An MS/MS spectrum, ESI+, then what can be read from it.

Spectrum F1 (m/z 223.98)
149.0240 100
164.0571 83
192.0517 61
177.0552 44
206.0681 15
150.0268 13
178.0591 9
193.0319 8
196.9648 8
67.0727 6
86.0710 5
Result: No formula scored well. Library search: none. Eluted at 4.6 min.

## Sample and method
Acquired on: Q Exactive
Preparation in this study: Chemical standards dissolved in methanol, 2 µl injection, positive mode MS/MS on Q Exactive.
This injection: material: chemical standards of root exudate compounds; method: positive mode MS/MS, Q Exactive, 2 µl injection; extract: methanol; run type: standard
Title: Library of exudate compounds
Accession: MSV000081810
